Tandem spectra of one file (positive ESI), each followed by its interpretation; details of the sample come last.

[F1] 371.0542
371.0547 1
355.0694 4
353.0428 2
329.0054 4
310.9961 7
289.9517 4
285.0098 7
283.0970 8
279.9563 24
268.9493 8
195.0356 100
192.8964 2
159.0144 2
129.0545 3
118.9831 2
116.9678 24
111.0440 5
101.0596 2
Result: Reads as metal adduct ion. A better scan would help confirm this. It comes off at 10 s.

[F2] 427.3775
362.6897 4
315.3363 4
298.7513 4
137.0492 4
129.0545 38 C6H9O3+
114.9667 4
111.0439 100 C6H7O2+
107.1110 4
101.0596 73 C5H9O2+
Result: Ion C26H51O4+, likely [M+H]+ of C26H50O4; structure open. It comes off at 42 s.
Ranked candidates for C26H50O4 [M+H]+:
0.21 bis(8-methylnonyl) hexanedioate, CC(C)CCCCCCCOC(=O)CCCCC(=O)OCCCCCCCC(C)C
0.08 didecyl hexanedioate, CCCCCCCCCCOC(=O)CCCCC(=O)OCCCCCCCCCC
0.03 bis(5-methyl-2-propan-2-ylhexyl) hexanedioate, CC(C)CCC(COC(=O)CCCCC(=O)OCC(CCC(C)C)C(C)C)C(C)C
0.68 something else

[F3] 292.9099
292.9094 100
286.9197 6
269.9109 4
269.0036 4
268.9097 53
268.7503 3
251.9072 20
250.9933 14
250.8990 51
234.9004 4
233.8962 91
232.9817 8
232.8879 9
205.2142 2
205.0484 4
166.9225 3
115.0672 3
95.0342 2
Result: Reads as inorganic or metal-containing ion. It comes off at 56 s.

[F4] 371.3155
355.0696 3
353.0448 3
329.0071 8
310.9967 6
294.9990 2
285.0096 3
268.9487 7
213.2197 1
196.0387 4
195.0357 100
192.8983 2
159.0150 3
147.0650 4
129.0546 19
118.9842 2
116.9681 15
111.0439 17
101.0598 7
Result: The ion is C22H43O4+. Much of the strong signal is not assigned to this ion. It comes off at 74 s.

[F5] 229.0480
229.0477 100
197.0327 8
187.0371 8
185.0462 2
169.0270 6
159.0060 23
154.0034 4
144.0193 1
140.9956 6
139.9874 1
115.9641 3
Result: Reads as nickel adduct ion (NiC8H15N2O2+). It comes off at 86 s.

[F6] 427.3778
269.2125 4
235.9612 4
197.9690 4
152.0937 3
129.0544 69 C6H9O3+
111.0440 100 C6H7O2+
101.0597 52 C5H9O2+
Result: Ion C26H51O4+, likely [M+H]+ of C26H50O4; structure open. It comes off at 105 s.
Ranked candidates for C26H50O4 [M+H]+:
0.21 bis(8-methylnonyl) hexanedioate, CC(C)CCCCCCCOC(=O)CCCCC(=O)OCCCCCCCC(C)C
0.08 didecyl hexanedioate, CCCCCCCCCCOC(=O)CCCCC(=O)OCCCCCCCCCC
0.03 bis(5-methyl-2-propan-2-ylhexyl) hexanedioate, CC(C)CCC(COC(=O)CCCCC(=O)OCC(CCC(C)C)C(C)C)C(C)C
0.68 something else

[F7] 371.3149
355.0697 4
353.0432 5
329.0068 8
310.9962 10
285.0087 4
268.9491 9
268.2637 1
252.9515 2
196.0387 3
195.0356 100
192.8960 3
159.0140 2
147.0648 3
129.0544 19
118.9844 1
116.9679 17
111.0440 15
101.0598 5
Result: The ion is C22H43O4+. Much of the strong signal is not assigned to this ion. It comes off at 139 s.

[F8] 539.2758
539.2751 62 C28H44O8P+ (precursor)
465.2401 9 C25H38O6P+ (loss of C3H6O2)
418.0360 7
385.2733 55 C25H37O3+ (loss of C3H7O5P)
367.2630 6 C25H35O2+ (loss of C3H9O6P)
311.2367 100 C22H31O+
301.0587 7
300.0617 10
293.2260 53 C22H29+
283.2416 9 C21H31+
283.0479 7
269.2261 24 C20H29+
229.0468 10 C6H14O7P+
227.1790 11 C17H23+
213.1632 11 C16H21+
155.0101 59 C3H8O5P+
129.0543 7 C6H9O3+
98.9840 11 H4O4P+
Result: Tentative composition C28H44O8P+. Another ion of the same compound would help confirm this. It comes off at 188 s.

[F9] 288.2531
288.2531 28 C16H34NO3+ (precursor)
270.2428 5 C16H32NO2+ (loss of H2O)
227.2004 38 C14H27O2+ (loss of C2H7NO)
178.0708 2
106.0863 100 C4H12NO2+ (loss of C12H22O)
Result: Likely Lauryl diethanolamide, CCCCCCCCCCCC(=O)N(CCO)CCO or a close isomer (C16H33NO3, [M+H]+). Class: Fatty Acyls. It comes off at 191 s.
Ranked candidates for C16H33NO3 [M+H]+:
0.43 Lauryl diethanolamide, CCCCCCCCCCCC(=O)N(CCO)CCO
0.57 something else

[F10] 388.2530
371.2287 11 C16H35O9+ (loss of NH3)
331.7820 3
308.8441 4
270.0246 11
267.7256 4
221.1407 4
177.1120 21 C8H17O4+ (*CCOCCOCCOCCO)
166.0935 4
163.0752 9 C10H11O2+
133.0858 100 C6H13O3+ (*CCOCCOCCO)
105.0326 4
Result: Likely Octaethylene glycol, OCCOCCOCCOCCOCCOCCOCCOCCO (C16H34O9, [M+NH4]+). Class: Organooxygen compounds. It comes off at 199 s.
Ranked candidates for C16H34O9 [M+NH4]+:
0.74 Octaethylene glycol, OCCOCCOCCOCCOCCOCCOCCOCCO
0.26 something else

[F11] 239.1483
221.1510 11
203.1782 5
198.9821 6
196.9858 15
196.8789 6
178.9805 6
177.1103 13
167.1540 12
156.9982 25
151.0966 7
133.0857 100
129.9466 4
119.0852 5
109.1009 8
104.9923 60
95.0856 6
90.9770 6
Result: Likely pentaethylene glycol, OCCOCCOCCOCCOCCO (C10H22O6, [M+H]+). It comes off at 200 s.

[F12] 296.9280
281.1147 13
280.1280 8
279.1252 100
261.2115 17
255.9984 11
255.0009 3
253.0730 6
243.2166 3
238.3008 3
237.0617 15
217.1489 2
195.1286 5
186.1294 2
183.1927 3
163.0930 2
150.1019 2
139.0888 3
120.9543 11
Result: Reads as inorganic or metal-containing ion. A better scan would help confirm this. It comes off at 211 s.

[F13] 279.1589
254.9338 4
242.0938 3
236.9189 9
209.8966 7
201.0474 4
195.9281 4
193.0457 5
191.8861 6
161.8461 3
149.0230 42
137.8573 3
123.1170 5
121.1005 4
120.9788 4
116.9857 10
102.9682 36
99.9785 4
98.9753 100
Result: Tentative composition C16H23O4+. A better scan would help confirm this. It comes off at 213 s.

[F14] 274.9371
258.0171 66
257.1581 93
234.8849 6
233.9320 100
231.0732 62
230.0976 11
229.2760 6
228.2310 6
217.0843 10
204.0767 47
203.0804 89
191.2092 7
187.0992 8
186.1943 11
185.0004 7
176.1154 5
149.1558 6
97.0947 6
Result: Reads as inorganic or metal-containing ion. A better scan would help confirm this. It comes off at 217 s.

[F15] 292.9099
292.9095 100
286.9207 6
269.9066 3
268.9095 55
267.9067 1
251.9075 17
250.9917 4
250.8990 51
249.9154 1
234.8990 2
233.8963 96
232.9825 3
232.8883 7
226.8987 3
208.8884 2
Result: Reads as inorganic or metal-containing ion. It comes off at 217 s.

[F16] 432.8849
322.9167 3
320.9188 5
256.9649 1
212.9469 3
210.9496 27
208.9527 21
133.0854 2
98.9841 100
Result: Reads as inorganic or metal-containing ion. It comes off at 220 s.

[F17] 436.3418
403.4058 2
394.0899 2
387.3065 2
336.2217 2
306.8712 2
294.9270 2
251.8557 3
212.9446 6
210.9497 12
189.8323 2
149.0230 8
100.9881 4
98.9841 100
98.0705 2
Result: Tentative composition C26H46NO4+. Much of the strong signal is not assigned to this ion. It comes off at 221 s.

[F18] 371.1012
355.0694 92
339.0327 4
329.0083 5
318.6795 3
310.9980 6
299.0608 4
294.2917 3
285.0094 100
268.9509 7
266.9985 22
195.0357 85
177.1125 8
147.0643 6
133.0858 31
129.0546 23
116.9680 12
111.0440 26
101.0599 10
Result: Reads as siloxane background ion. It comes off at 222 s.

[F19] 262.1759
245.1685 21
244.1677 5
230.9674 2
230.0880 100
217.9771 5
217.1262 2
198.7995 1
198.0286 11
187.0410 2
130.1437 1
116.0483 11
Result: Tentative composition C11H24N3O4+. A better scan would help confirm this. Much of the strong signal is not assigned to this ion. It comes off at 226 s.

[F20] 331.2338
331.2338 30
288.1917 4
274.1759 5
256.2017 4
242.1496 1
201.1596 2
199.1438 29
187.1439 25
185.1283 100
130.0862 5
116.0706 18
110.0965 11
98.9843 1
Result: Small ions: 116.0706 C5H10NO2+, 110.0965 C7H12N+. Tentative formulas, best first: C15H31N4O4+ (score 0.47, explains 97%). It comes off at 226 s.

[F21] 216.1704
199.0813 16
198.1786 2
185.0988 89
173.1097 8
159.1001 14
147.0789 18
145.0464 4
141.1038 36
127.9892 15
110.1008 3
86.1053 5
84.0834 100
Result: The ion is C10H22N3O2+. A better scan would help confirm this. Much of the strong signal is not assigned to this ion. It comes off at 229 s.

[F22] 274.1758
257.1180 4
256.0957 2
242.1548 21
231.1071 6
229.2230 1
202.9820 6
199.0572 5
185.1495 2
173.1075 100 C11H13N2+ (loss of CH11NO4)
147.0638 14
145.0425 1
128.0123 34
116.0408 2
Result: Tentative composition C12H24N3O4+. A better scan would help confirm this. It comes off at 239 s.

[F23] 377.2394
377.2386 77 C16H33N4O6+ (precursor)
373.0432 5
360.2126 10 C16H30N3O6+ (loss of NH3)
345.2113 21
313.1845 20
282.0202 5
281.1598 24 C13H21N4O3+ (loss of C3H12O3)
245.1490 14 C11H21N2O4+ (loss of C5H12N2O2)
238.1518 6
187.1436 54 C9H19N2O2+ (loss of C7H14N2O4)
174.1489 17 C9H20NO2+
155.1178 48 C8H15N2O+
116.0705 100 C5H10NO2+
Result: [M+H]+ of C16H32N4O6; best candidate, uncertain: COC(=O)NCCCNCCCCN(CCCNC(=O)OC)C(=O)OC. It comes off at 239 s.
Ranked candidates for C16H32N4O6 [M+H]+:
0.69 COC(=O)NCCCNCCCCN(CCCNC(=O)OC)C(=O)OC
0.31 something else

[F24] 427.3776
380.7605 3
269.2127 3
218.1462 3
147.0650 6 C6H11O4+
129.0544 59 C6H9O3+
111.0440 100 C6H7O2+
107.8447 4
101.1290 3
101.0596 48 C5H9O2+
Result: Ion C26H51O4+, likely [M+H]+ of C26H50O4; structure open. It comes off at 241 s.
Ranked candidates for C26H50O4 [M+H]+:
0.21 bis(8-methylnonyl) hexanedioate, CC(C)CCCCCCCOC(=O)CCCCC(=O)OCCCCCCCC(C)C
0.08 didecyl hexanedioate, CCCCCCCCCCOC(=O)CCCCC(=O)OCCCCCCCCCC
0.03 bis(5-methyl-2-propan-2-ylhexyl) hexanedioate, CC(C)CCC(COC(=O)CCCCC(=O)OCC(CCC(C)C)C(C)C)C(C)C
0.68 something else

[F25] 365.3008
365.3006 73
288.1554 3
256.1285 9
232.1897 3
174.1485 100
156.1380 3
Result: Tentative formulas, best first: C18H41N2O5+ (score 0.24, explains 74%). It comes off at 259 s.

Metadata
Organism or sample type: Mus musculus
MS platform: LTQ Orbitrap Velos Pro
Preparation in this study: Lung homogenized in ammonium bicarbonate; MPLEx chloroform/methanol extraction, lipid (organic) phase analysed by LC-MS/MS on LTQ Orbitrap Velos Pro, positive mode.
Study design: Lipidomics of mouse lung after infection with wild-type or mutant H7N9 influenza virus, compared with mock inoculation. Lungs were collected at 1, 2, 4 and 7 days after infection with about 5 biological replicates per group.
Method: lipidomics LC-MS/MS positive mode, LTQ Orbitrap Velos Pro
Time: 2 days
Material: lung
Project: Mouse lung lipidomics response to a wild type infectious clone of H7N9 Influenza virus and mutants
Keywords: omics, lipidomics, H7N9
Accession: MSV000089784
